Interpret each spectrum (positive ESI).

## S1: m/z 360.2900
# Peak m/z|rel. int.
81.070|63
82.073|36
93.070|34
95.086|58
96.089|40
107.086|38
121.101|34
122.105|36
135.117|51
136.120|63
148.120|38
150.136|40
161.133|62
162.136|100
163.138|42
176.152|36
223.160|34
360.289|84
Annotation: By mass alone: 161.133 C12H17+, 135.117 C10H15+, 121.101 C9H13+, 107.086 C8H11+, 95.086 C7H11+, 93.070 C7H9+, 81.070 C6H9+. No confident formula. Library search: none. RT = 5.1 min

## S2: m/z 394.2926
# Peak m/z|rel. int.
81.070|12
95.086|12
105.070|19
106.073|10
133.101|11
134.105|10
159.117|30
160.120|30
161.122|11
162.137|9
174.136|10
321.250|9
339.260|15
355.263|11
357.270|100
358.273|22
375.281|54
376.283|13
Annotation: By mass alone: 159.117 C12H15+, 133.101 C10H13+, 105.070 C8H9+, 95.086 C7H11+, 81.070 C6H9+. No confident formula. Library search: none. RT = 5.3 min

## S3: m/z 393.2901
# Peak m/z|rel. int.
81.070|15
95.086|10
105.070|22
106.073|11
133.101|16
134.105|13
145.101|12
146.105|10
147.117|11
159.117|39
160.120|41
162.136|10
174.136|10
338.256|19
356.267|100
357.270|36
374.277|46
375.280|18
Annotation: By mass alone: 159.117 C12H15+, 147.117 C11H15+, 145.101 C11H13+, 133.101 C10H13+, 105.070 C8H9+, 95.086 C7H11+, 81.070 C6H9+. No confident formula. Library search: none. RT = 5.3 min

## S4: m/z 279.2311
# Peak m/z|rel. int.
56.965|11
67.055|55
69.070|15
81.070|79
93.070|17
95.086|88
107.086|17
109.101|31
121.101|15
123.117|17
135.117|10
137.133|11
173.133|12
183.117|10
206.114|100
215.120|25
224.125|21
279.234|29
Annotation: Ion formula C18H31O2+; adduct and structure open. Likely class: Fatty Acyls. Confidence 1.00. RT = 5.3 min.
Peak assignments: 67.055 = C5H7+; 69.070 = C5H9+; 81.070 = C6H9+; 93.070 = C7H9+; 95.086 = C7H11+; 107.086 = C8H11+; 109.101 = C8H13+; 121.101 = C9H13+; 123.117 = C9H15+; 135.117 = C10H15+; 137.133 = C10H17+; 279.234 = C18H31O2+ (precursor)

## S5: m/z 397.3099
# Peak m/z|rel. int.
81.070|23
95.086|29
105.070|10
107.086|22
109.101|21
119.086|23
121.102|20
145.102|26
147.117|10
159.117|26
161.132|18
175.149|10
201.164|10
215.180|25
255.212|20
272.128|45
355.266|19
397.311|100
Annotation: Ion formula C27H41O2+; adduct and structure open. Likely class: Steroids and steroid derivatives. Confidence 1.00. RT = 5.3 min.
Peak assignments: 81.070 = C6H9+; 95.086 = C7H11+; 105.070 = C8H9+; 107.086 = C8H11+; 109.101 = C8H13+; 119.086 = C9H11+; 121.102 = C9H13+; 145.102 = C11H13+; 147.117 = C11H15+; 159.117 = C12H15+; 161.132 = C12H17+; 175.149 = C13H19+; 201.164 = C15H21+; 215.180 = C16H23+; 255.212 = C19H27+; 397.311 = C27H41O2+ (precursor)

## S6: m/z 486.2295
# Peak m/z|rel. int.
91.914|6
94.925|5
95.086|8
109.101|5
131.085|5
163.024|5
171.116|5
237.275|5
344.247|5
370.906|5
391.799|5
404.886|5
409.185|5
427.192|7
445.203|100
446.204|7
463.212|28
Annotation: By mass alone: 171.116 C13H15+, 109.101 C8H13+, 95.086 C7H11+. Formula candidates: C18H36N3O12+, score 0.13. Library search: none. RT = 5.3 min

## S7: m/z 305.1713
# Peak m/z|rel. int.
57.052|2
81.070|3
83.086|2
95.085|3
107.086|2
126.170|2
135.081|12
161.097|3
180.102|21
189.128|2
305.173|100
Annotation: By mass alone: 135.081 C9H11O+, 107.086 C8H11+, 95.085 C7H11+, 83.086 C6H11+, 81.070 C6H9+. Formula candidates: C13H25N2O6+, score 0.30. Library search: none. RT = 5.4 min

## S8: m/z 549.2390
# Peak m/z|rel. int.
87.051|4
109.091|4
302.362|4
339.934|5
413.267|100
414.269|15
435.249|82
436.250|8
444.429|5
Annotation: Formula candidates: C29H38N2NaO5S+, score 0.13. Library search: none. RT = 5.4 min

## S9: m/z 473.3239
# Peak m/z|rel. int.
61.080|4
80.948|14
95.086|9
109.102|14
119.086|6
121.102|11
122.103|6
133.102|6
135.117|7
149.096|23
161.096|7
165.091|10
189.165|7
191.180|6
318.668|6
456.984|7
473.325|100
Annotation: [M+Na]+ of C27H46O5; best candidate, uncertain: trihydroxycholestanoic acid, CC(CCCC(C)C1CCC2C3C(O)CC4CC(O)CCC4(C)C3CC(O)C12C)C(=O)O. Another ion of the same compound would help confirm this. Confidence 0.61. RT = 5.5 min.
Peak assignments: 95.086 = C7H11+; 109.102 = C8H13+; 119.086 = C9H11+; 121.102 = C9H13+; 133.102 = C10H13+; 135.117 = C10H15+; 149.096 = C10H13O+; 161.096 = C11H13O+; 165.091 = C10H13O2+; 191.180 = C14H23+; 473.325 = C27H46NaO5+ (precursor)

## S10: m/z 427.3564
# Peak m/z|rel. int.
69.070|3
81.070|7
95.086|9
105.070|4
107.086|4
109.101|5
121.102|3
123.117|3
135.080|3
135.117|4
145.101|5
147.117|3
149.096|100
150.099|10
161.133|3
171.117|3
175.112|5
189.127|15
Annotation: C29H47O2+; most likely C29H46O2 as [M+H]+. No structure assigned. Likely class: Prenol lipids. Confidence 0.84. RT = 5.5 min.
Peak assignments: 81.070 = C6H9+; 95.086 = C7H11+; 107.086 = C8H11+; 109.101 = C8H13+; 145.101 = C11H13+; 149.096 = C10H13O+; 175.112 = C12H15O+; 189.127 = C13H17O+
Ranked candidates for C29H46O2 [M+H]+: CC(C)=CCCC(C)=CCCC(C)CCCC1(C)CCc2c(C)c(O)c(C)c(C)c2O1: 0.14; CC(=CCCC1(C)CCc2c(C)cc(C)c(C)c2O1)CCC=C(C)CCCC(C)CO (in silico): 0.09; something else: 0.77

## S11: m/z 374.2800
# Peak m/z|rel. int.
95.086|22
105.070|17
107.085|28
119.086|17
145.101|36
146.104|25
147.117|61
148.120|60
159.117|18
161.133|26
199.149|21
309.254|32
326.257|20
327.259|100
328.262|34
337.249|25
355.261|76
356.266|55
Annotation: By mass alone: 161.133 C12H17+, 159.117 C12H15+, 147.117 C11H15+, 145.101 C11H13+, 119.086 C9H11+, 107.085 C8H11+, 105.070 C8H9+, 95.086 C7H11+. No confident formula. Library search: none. RT = 5.5 min

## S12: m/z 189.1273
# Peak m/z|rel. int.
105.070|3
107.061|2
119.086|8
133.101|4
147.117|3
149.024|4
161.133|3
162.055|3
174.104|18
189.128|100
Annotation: Best ion formula, uncertain: C13H17O+. May be an in-source fragment. Confidence 0.81. RT = 5.6 min.
Peak assignments: 105.070 = C8H9+; 119.086 = C9H11+; 133.101 = C10H13+; 147.117 = C11H15+; 161.133 = C12H17+; 174.104 = C12H14O+•; 189.128 = C13H17O+ (precursor)

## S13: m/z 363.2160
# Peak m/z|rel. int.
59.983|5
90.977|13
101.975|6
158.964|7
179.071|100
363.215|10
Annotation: Best ion formula, uncertain: C21H31O5+. Confidence 0.63. RT = 5.6 min.
Peak assignments: 179.071 = C10H11O3+; 363.215 = C21H31O5+ (precursor)

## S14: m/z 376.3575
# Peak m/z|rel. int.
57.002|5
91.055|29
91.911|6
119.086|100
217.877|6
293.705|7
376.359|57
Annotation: Best ion formula, uncertain: C25H46NO+. Confidence 0.89. RT = 5.6 min.
Peak assignments: 91.055 = C7H7+; 119.086 = C9H11+; 376.359 = C25H46NO+ (precursor)

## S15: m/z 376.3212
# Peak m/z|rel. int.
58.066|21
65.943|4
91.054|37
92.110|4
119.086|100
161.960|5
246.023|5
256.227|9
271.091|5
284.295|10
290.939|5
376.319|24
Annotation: C24H42NO2+; most likely C24H42NO2 as [M]+. No structure assigned. Confidence 0.78. RT = 5.7 min.
Peak assignments: 58.066 = C3H8N+; 91.054 = C7H7+; 119.086 = C9H11+; 256.227 = C15H30NO2+; 284.295 = C18H38NO+; 376.319 = C24H42NO2+ (precursor)
Ranked candidates for C24H42NO2 [M]+: CCc1ccc(C[N+](C)(C)CCCCCCCCCCCCC(=O)O)cc1 (in silico): 0.13; something else: 0.87

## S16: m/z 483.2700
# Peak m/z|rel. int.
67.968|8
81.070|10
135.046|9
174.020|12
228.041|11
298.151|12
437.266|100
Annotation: Precursor loses CH2O2 to 437.266. By mass alone: 81.070 C6H9+. No confident formula. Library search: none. RT = 5.7 min

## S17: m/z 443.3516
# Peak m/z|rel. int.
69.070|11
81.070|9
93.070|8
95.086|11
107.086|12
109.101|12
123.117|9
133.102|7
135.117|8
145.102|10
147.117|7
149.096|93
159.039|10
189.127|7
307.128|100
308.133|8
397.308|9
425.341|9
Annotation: Ion formula C29H47O3+; adduct and structure open. A better scan would help confirm this. Confidence 0.97. RT = 5.9 min.
Peak assignments: 69.070 = C5H9+; 81.070 = C6H9+; 93.070 = C7H9+; 95.086 = C7H11+; 107.086 = C8H11+; 109.101 = C8H13+; 123.117 = C9H15+; 133.102 = C10H13+; 135.117 = C10H15+; 145.102 = C11H13+; 147.117 = C11H15+; 149.096 = C10H13O+; 189.127 = C13H17O+; 425.341 = C29H45O2+
Ranked candidates for C29H46O3 [M+H]+: 7-Oxocholesteryl acetate, CC(=O)OC1CCC2(C)C(=CC(=O)C3C2CCC2(C)C(C(C)CCCC(C)C)CCC32)C1: 0.31; 4beta-methylzymosterol-4alpha-carboxylate, CC(C)=CCCC(C)C1CCC2C3=C(CCC21C)C1(C)CCC(O)C(C)(C(=O)O)C1CC3: 0.03; something else: 0.66

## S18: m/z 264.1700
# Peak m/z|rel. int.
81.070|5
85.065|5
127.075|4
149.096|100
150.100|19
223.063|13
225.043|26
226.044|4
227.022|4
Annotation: Reads as siloxane background ion. Confidence 0.95. RT = 5.9 min

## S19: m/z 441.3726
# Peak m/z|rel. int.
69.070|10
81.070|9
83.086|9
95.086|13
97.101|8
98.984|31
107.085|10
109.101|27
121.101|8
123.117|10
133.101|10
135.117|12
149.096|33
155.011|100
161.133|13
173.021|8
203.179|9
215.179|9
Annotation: Ion formula C30H49O2+; adduct and structure open. A better scan would help confirm this. Confidence 0.97. RT = 5.9 min.
Peak assignments: 69.070 = C5H9+; 81.070 = C6H9+; 83.086 = C6H11+; 95.086 = C7H11+; 97.101 = C7H13+; 107.085 = C8H11+; 109.101 = C8H13+; 121.101 = C9H13+; 123.117 = C9H15+; 133.101 = C10H13+; 135.117 = C10H15+; 149.096 = C10H13O+; 161.133 = C12H17+; 203.179 = C15H23+; 215.179 = C16H23+

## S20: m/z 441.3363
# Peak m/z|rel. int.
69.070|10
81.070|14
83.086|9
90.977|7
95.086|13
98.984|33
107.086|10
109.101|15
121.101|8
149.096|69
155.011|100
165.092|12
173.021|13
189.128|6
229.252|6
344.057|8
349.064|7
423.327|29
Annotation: Ion formula C29H45O3+; adduct and structure open. Likely class: Prenol lipids. A better scan would help confirm this. Confidence 0.98. RT = 6.0 min.
Peak assignments: 69.070 = C5H9+; 81.070 = C6H9+; 83.086 = C6H11+; 95.086 = C7H11+; 107.086 = C8H11+; 109.101 = C8H13+; 121.101 = C9H13+; 149.096 = C10H13O+; 165.092 = C10H13O2+; 189.128 = C13H17O+; 229.252 = C15H33O+; 423.327 = C29H43O2+

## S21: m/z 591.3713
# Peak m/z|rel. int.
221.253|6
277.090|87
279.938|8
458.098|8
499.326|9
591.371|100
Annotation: [M+Na]+ of C28H56O11; best candidate, uncertain: CCCCCCCCCC(=O)OCCOCCOCCOCCOCCOCCOCCOCCOCCO. Likely class: Fatty Acyls. Another ion of the same compound would help confirm this. Confidence 0.61. RT = 6.0 min.
Peak assignments: 277.090 = C9H18NaO8+; 591.371 = C28H56NaO11+ (precursor)

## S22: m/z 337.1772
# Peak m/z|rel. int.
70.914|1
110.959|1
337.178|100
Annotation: Best ion formula, uncertain: C18H21N6O+. A better scan would help confirm this. RT = 6.1 min

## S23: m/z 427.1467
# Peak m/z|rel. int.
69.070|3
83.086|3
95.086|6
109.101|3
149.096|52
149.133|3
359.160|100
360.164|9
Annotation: By mass alone: 149.096 C10H13O+, 95.086 C7H11+. Formula candidates: C20H24N2NaO7+, score 0.12. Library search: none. RT = 6.1 min

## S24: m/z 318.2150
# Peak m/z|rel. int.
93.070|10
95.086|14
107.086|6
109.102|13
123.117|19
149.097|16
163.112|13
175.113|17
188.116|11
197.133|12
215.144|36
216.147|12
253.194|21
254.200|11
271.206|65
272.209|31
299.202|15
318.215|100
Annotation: Best ion formula, uncertain: C20H29O3+. The selected precursor is its M+1 isotope peak. Confidence 0.75. RT = 6.1 min

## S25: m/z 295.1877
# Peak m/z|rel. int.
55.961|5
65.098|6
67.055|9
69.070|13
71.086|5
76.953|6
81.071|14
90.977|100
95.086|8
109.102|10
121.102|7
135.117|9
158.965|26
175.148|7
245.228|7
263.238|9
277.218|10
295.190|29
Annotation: By mass alone: 109.102 C8H13+, 95.086 C7H11+, 81.071 C6H9+, 71.086 C5H11+, 69.070 C5H9+, 67.055 C5H7+. No confident formula. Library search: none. RT = 6.2 min

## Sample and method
Source: Rattus norvegicus
Acquired on: Q Exactive
Preparation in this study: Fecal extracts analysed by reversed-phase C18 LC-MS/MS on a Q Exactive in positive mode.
Setting: chronic disruption of rhythms
Treatment: prebiotic diet
Material: feces
Dataset: ONR Primary - Rat - fecal
Tags: ONR, Stool, metabolomics, sleep, GNPS
Repository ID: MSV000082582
